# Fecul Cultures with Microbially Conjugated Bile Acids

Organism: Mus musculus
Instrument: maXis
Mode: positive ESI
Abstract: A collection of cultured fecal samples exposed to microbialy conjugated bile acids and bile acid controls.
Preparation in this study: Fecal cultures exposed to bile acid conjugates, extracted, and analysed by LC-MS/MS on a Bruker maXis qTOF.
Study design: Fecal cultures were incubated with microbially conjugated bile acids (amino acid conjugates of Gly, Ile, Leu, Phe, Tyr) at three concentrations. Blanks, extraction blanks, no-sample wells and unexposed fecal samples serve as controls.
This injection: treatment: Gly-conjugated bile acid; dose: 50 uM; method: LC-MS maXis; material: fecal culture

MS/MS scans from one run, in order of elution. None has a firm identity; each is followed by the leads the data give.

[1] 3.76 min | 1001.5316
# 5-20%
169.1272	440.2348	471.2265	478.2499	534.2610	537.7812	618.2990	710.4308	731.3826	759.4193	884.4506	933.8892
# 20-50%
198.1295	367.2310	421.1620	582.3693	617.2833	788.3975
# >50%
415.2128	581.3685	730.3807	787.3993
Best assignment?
Best ion formula, uncertain: C47H73N10O14+. This scan alone may not settle the call.
Possible structures for C47H72N10O14 [M+H]+ (probability): 27% CC(C)CC(NC(=O)C(NC(=O)C1CCCN1C(=O)C(CCC(=O)O)NC(=O)C(CCC(N)=O)NC(=O)C(N)Cc1ccc(O)cc1)C(C)C)C(=O)NCC(=O)N1CCCC1C(=O)NC(C(=O)O)C(C)C; 73% something else

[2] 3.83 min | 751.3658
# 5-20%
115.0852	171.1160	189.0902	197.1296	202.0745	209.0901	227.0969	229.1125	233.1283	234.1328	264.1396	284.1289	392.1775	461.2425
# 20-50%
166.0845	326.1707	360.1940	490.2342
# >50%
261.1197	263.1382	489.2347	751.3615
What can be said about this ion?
[M+H]+ of C38H50N6O10; probably CC(C)C(NC(=O)C1CCCN1C(=O)C(N)Cc1ccc(O)cc1)C(=O)NC(CCC(=O)O)C(=O)N1CCCC1C(=O)NC(Cc1ccccc1)C(=O)O or a near isomer.
Possible structures for C38H50N6O10 [M+H]+ (probability): 71% CC(C)C(NC(=O)C1CCCN1C(=O)C(N)Cc1ccc(O)cc1)C(=O)NC(CCC(=O)O)C(=O)N1CCCC1C(=O)NC(Cc1ccccc1)C(=O)O; 29% something else
Annotated peaks: m/z 115.0852 C5H11N2O+; m/z 166.0845 C9H12NO2+; m/z 171.1160 C13H15+; m/z 189.0902 C12H13O2+; m/z 197.1296 C15H17+; m/z 209.0901 C10H13N2O3+; m/z 227.0969 C5H15N4O6+; m/z 229.1125 C5H17N4O6+; m/z 261.1197 C14H17N2O3+; m/z 284.1289 C10H22NO8+; m/z 751.3615 precursor

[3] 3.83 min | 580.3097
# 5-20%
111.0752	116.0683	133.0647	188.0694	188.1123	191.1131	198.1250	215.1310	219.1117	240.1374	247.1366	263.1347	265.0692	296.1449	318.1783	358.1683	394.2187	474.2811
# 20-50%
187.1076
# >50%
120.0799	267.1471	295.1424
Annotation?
Best ion formula, uncertain: C31H42N5O6+.
Possible structures for C31H41N5O6 [M+H]+ (probability): 40% CC(NC(=O)C(NC(=O)C(Cc1ccccc1)NC(=O)C(N)Cc1ccccc1)C(C)C)C(=O)N1CCCC1C(=O)O; 60% something else
Annotated peaks: m/z 116.0683 C5H10NO2+; m/z 120.0799 C8H10N+; m/z 133.0647 C9H9O+; m/z 188.0694 C11H10NO2+; m/z 198.1250 C14H16N+; m/z 219.1117 C12H15N2O2+; m/z 240.1374 C16H18NO+; m/z 247.1366 C9H19N4O4+; m/z 267.1471 C17H19N2O+; m/z 318.1783 C17H24N3O3+; m/z 358.1683 C14H24N5O6+

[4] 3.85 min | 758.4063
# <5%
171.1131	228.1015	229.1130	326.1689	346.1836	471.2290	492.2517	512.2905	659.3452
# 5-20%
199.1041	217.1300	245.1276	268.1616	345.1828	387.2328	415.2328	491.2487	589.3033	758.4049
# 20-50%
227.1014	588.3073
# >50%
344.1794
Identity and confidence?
Likely formula C37H55N7O10 ([M+H]+, ion C37H56N7O10+). This scan alone may not settle the call.
Possible structures for C37H55N7O10 [M+H]+ (probability): 18% CC(NC(=O)C(N)C(C)C)C(=O)N1CCCC1C(=O)NC(Cc1ccccc1)C(=O)N1CCCC1C(=O)NC(CCC(=O)O)C(=O)NC(C(=O)O)C(C)C (in silico); 82% something else
Annotated peaks: m/z 217.1300 C13H17N2O+; m/z 758.4049 precursor

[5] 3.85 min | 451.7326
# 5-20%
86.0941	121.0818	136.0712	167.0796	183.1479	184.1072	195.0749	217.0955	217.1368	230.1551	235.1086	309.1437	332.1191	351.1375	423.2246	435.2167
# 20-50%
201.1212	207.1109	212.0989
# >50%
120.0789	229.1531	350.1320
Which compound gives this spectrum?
By mass alone: 86.0941 C5H12N+. Formula: undetermined. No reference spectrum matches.

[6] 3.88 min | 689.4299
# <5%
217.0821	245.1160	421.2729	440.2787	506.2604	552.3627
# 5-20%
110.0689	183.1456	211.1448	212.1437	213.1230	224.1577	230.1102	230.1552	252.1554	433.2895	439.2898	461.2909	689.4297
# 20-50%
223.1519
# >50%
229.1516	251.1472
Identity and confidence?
Likely formula C34H56N8O7 ([M+H]+, ion C34H57N8O7+).
Possible structures for C34H56N8O7 [M+H]+ (probability): 28% CC(C)CC(NC(=O)C1CCCN1C(=O)C(CC(C)C)NC(=O)C1CCCN1C(=O)C(CC(C)C)NC(=O)C(N)Cc1cnc[nH]1)C(=O)O; 72% something else
Annotated peaks: m/z 110.0689 C5H8N3+; m/z 211.1448 C16H19+; m/z 689.4297 precursor

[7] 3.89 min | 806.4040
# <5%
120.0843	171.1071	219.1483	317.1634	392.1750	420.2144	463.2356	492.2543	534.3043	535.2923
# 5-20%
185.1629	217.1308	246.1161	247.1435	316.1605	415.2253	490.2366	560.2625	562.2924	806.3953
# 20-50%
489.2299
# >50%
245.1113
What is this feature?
[M+H]+ of C41H55N7O10; a weak lead is CC(NC(=O)C(NC(=O)C(N)Cc1ccccc1)C(C)C)C(=O)N1CCCC1C(=O)NC(Cc1ccccc1)C(=O)N1CCCC1C(=O)NC(CCC(=O)O)C(=O)O or something close to it. This scan alone may not settle the call.
Possible structures for C41H55N7O10 [M+H]+ (probability): 55% CC(NC(=O)C(NC(=O)C(N)Cc1ccccc1)C(C)C)C(=O)N1CCCC1C(=O)NC(Cc1ccccc1)C(=O)N1CCCC1C(=O)NC(CCC(=O)O)C(=O)O; 45% something else
Annotated peaks: m/z 185.1629 C10H21N2O+; m/z 217.1308 C13H17N2O+; m/z 219.1483 C13H19N2O+; m/z 806.3953 precursor

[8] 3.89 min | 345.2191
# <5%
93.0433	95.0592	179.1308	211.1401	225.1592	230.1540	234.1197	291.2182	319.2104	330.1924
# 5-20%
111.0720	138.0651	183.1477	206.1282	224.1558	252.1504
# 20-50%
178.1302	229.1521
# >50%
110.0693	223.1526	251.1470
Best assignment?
Likely magnesium adduct ion: MgC13H34N2O5Na+.

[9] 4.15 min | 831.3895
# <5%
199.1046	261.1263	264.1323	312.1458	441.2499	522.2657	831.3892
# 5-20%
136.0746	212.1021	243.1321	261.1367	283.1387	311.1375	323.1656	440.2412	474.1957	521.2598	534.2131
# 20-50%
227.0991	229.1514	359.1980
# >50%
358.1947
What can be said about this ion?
Best ion formula, uncertain: C43H55N6O11+.
Annotated peaks: m/z 136.0746 C8H10NO+; m/z 199.1046 C9H15N2O3+; m/z 229.1514 C11H21N2O3+; m/z 261.1367 C18H17N2+; m/z 831.3892 precursor

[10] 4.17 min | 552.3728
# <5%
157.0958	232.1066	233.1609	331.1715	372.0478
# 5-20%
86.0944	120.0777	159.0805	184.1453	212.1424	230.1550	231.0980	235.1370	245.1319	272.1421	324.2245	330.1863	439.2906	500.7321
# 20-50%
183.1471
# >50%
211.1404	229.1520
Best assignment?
Likely formula C28H49N5O6 ([M+H]+, ion C28H50N5O6+).
Possible structures for C28H49N5O6 [M+H]+ (probability): 15% CC(C)CC(N)C(=O)N1CCCC1C(=O)NC(CC(C)C)C(=O)N1CCCC1C(=O)NC(CC(C)C)C(=O)O; 3% CCC(C)C(N)C(=O)N1CCCC1C(=O)NC(C(=O)N1CCCC1C(=O)NC(C(=O)O)C(C)CC)C(C)CC (in silico); 82% something else
Annotated peaks: m/z 86.0944 C5H12N+; m/z 157.0958 C7H13N2O2+; m/z 159.0805 C11H11O+; m/z 183.1471 C10H19N2O+; m/z 229.1520 C11H21N2O3+; m/z 231.0980 C14H15O3+; m/z 232.1066 C12H14N3O2+; m/z 235.1370 C8H19N4O4+; m/z 245.1319 C19H17+; m/z 272.1421 C20H18N+; m/z 324.2245 C17H30N3O3+; m/z 330.1863 C16H28NO6+

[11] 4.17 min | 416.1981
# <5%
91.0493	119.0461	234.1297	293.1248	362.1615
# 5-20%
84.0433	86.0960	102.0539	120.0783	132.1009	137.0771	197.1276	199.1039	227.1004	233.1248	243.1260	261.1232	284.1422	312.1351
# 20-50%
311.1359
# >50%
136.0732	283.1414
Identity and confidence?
By mass alone: 102.0539 C4H8NO2+, 86.0960 C5H12N+. Formula: undetermined. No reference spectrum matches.

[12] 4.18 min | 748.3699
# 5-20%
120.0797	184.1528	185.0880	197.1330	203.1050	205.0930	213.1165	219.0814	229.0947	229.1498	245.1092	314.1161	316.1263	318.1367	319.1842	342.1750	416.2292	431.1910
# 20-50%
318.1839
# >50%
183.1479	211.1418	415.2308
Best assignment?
[M+H]+ of C35H53N7O9S; a weak lead is CSCCC(NC(=O)C(NC(=O)C(N)C(C)O)C(C)O)C(=O)N1CCCC1C(=O)NC(CC(C)C)C(=O)NC(Cc1c[nH]c2ccccc12)C(=O)O or something close to it.
Possible structures for C35H53N7O9S [M+H]+ (probability): 52% CSCCC(NC(=O)C(NC(=O)C(N)C(C)O)C(C)O)C(=O)N1CCCC1C(=O)NC(CC(C)C)C(=O)NC(Cc1c[nH]c2ccccc12)C(=O)O; 5% CCC(C)C(NC(=O)C1CCCN1C(=O)C(CCSC)NC(=O)C(NC(=O)C(N)C(C)O)C(C)O)C(=O)NC(Cc1c[nH]c2ccccc12)C(=O)O (in silico); 43% something else
Annotated peaks: m/z 120.0797 C8H10N+; m/z 183.1479 C10H19N2O+; m/z 211.1418 C11H19N2O2+

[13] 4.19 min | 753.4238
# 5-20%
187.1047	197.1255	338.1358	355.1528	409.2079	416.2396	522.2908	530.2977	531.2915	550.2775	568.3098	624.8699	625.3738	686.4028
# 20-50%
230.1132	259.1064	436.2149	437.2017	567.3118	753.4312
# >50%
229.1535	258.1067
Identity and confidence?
Formula: undetermined. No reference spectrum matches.

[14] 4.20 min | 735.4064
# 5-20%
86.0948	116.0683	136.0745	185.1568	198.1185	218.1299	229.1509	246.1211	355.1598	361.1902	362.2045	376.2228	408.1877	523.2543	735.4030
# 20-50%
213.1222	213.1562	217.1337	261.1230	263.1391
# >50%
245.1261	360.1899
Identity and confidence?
[M+H]+ of C39H54N6O8; a weak lead is CC(C)CC(N)C(=O)NC(C(=O)NC(Cc1ccc(O)cc1)C(=O)N1CCCC1C(=O)NC(Cc1ccccc1)C(=O)N1CCCC1C(=O)O)C(C)C or something close to it. This scan alone may not settle the call.
Possible structures for C39H54N6O8 [M+H]+ (probability): 31% CC(C)CC(N)C(=O)NC(C(=O)NC(Cc1ccc(O)cc1)C(=O)N1CCCC1C(=O)NC(Cc1ccccc1)C(=O)N1CCCC1C(=O)O)C(C)C; 69% something else
Annotated peaks: m/z 86.0948 C5H12N+; m/z 116.0683 C5H10NO2+; m/z 136.0745 C8H10NO+; m/z 213.1222 C10H17N2O3+; m/z 245.1261 C14H17N2O2+; m/z 246.1211 C13H16N3O2+; m/z 523.2543 C28H35N4O6+; m/z 735.4030 precursor

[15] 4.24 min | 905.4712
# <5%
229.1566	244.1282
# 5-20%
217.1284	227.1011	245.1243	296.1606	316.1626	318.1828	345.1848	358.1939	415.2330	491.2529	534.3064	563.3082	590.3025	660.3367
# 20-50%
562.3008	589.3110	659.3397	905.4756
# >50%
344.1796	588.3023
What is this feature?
[M+H]+ of C46H64N8O11; a weak lead is CC(NC(=O)C(NC(=O)C(N)Cc1ccccc1)C(C)C)C(=O)N1CCCC1C(=O)NC(Cc1ccccc1)C(=O)N1CCCC1C(=O)NC(CCC(=O)O)C(=O)NC(C(=O)O)C(C)C or something close to it.
Possible structures for C46H64N8O11 [M+H]+ (probability): 64% CC(NC(=O)C(NC(=O)C(N)Cc1ccccc1)C(C)C)C(=O)N1CCCC1C(=O)NC(Cc1ccccc1)C(=O)N1CCCC1C(=O)NC(CCC(=O)O)C(=O)NC(C(=O)O)C(C)C; 36% something else
Annotated peaks: m/z 217.1284 C8H17N4O3+; m/z 229.1566 C16H21O+; m/z 316.1626 C17H22N3O3+; m/z 905.4756 precursor

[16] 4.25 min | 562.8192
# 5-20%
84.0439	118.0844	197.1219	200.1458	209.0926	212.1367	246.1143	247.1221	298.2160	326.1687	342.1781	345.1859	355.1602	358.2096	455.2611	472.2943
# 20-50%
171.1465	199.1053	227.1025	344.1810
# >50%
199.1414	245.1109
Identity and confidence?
By mass alone: 118.0844 C5H12NO2+, 84.0439 C4H6NO+. Formula: undetermined. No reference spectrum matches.

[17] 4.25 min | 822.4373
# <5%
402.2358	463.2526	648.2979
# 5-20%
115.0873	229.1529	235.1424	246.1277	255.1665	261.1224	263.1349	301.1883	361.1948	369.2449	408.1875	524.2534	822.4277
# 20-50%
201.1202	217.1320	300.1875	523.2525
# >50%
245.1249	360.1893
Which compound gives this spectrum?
Likely formula C42H59N7O10 ([M+H]+, ion C42H60N7O10+).
Possible structures for C42H59N7O10 [M+H]+ (probability): 11% CC(C)CC(NC(=O)C(N)CO)C(=O)NC(C(=O)NC(Cc1ccc(O)cc1)C(=O)N1CCCC1C(=O)NC(Cc1ccccc1)C(=O)N1CCCC1C(=O)O)C(C)C (in silico); 4% CCC(C)C(NC(=O)C(N)CO)C(=O)NC(C(=O)NC(Cc1ccc(O)cc1)C(=O)N1CCCC1C(=O)NC(Cc1ccccc1)C(=O)N1CCCC1C(=O)O)C(C)C (in silico); 85% something else
Annotated peaks: m/z 201.1202 C9H17N2O3+; m/z 217.1320 C13H17N2O+; m/z 229.1529 C11H21N2O3+; m/z 235.1424 C13H19N2O2+; m/z 245.1249 C14H17N2O2+; m/z 255.1665 C13H23N2O3+; m/z 822.4277 precursor

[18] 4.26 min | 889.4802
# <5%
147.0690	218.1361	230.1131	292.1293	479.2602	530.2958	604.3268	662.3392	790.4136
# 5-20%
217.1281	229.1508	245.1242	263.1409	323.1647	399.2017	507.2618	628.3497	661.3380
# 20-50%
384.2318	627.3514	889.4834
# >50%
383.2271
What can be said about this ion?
Likely formula C46H64N8O10 ([M+H]+, ion C46H65N8O10+).
Possible structures for C46H64N8O10 [M+H]+ (probability): 17% CCC(C)C(NC(=O)C1CCCN1C(=O)CNC(=O)C1CCCN1C(=O)C(Cc1ccccc1)NC(=O)C1CCCN1C(=O)C(Cc1ccc(O)cc1)NC(=O)C(N)C(C)C)C(=O)O; 83% something else
Annotated peaks: m/z 217.1281 C8H17N4O3+

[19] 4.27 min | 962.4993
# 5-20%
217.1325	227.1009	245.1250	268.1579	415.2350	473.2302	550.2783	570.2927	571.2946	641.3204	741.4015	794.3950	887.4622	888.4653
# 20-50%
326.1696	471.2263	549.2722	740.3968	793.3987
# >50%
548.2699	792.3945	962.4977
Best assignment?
Likely formula C48H67N9O12 ([M+H]+, ion C48H68N9O12+).
Possible structures for C48H67N9O12 [M+H]+ (probability): 14% CC(NC(=O)C(N)C(C)C)C(=O)N1CCCC1C(=O)NC(Cc1ccccc1)C(=O)N1CCCC1C(=O)NC(CCC(=O)O)C(=O)NC(C(=O)NC(Cc1ccccc1)C(=O)NCC(=O)O)C(C)C (in silico); 86% something else
Annotated peaks: m/z 217.1325 C13H17N2O+; m/z 887.4622 C46H63N8O10+ (C2H5NO2 lost); m/z 962.4977 precursor

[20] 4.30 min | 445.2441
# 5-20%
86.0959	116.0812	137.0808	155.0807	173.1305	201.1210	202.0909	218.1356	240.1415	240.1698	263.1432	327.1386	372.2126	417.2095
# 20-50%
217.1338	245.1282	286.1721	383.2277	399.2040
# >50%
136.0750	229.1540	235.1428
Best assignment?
Mass differences fit C2H4 to 417.2095, C2H6O to 399.2040. By mass alone: 86.0959 C5H12N+. Formula: undetermined. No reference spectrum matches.

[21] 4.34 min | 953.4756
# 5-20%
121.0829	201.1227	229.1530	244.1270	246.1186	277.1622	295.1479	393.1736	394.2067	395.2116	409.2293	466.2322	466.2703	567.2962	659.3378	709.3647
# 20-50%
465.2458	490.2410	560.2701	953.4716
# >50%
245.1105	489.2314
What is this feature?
Best ion formula, uncertain: C50H65N8O11+.
Possible structures for C50H64N8O11 [M+H]+ (probability): 12% CC(NC(=O)C(NC(=O)C(Cc1ccccc1)NC(=O)C(N)Cc1ccccc1)C(C)C)C(=O)N1CCCC1C(=O)NC(Cc1ccccc1)C(=O)N1CCCC1C(=O)NC(CCC(=O)O)C(=O)O (in silico); 88% something else
Annotated peaks: m/z 201.1227 C9H17N2O3+; m/z 229.1530 C11H21N2O3+; m/z 953.4716 precursor

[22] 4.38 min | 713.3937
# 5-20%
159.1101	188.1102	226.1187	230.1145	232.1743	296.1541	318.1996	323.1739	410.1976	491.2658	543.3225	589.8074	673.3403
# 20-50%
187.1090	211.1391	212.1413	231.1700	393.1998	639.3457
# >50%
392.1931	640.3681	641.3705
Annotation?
Formula: undetermined. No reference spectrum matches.
